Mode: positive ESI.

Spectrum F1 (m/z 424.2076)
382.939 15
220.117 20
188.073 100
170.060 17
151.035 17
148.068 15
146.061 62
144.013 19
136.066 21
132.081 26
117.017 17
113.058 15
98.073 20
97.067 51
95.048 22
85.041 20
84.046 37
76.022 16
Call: Fragments with one fitting formula: 97.067 C6H9O+, 85.041 C3H5N2O+, 84.046 C4H6NO+. Formula candidates: C24H30N3O2S+ 0.15. RT 106 s.

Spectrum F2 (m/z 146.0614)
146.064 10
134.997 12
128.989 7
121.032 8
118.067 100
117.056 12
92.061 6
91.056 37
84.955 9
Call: Best ion formula, uncertain: C9H8NO+. This scan alone may not settle the call. RT 112 s.
Peak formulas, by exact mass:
m/z 91.056 C7H7+
m/z 118.067 C8H8N+

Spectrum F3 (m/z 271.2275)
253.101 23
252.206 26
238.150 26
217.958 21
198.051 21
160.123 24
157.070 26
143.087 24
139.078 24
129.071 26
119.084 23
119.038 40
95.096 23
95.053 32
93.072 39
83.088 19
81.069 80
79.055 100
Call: Best ion formula, uncertain: C16H31O3+. RT 213 s.

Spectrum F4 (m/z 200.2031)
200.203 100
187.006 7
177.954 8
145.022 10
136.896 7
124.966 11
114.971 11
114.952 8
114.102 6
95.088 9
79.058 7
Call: Ion formula C12H26NO+; adduct and structure open. This scan alone may not settle the call. RT 228 s.

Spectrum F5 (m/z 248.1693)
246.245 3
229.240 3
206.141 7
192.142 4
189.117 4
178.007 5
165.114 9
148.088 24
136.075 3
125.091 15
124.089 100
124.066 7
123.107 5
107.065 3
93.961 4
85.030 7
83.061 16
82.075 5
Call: Best ion formula, uncertain: C12H19N6+. The selected precursor is its M+1 isotope peak. RT 362 s.

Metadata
Organism: Mus musculus
Acquired on: maXis
Sample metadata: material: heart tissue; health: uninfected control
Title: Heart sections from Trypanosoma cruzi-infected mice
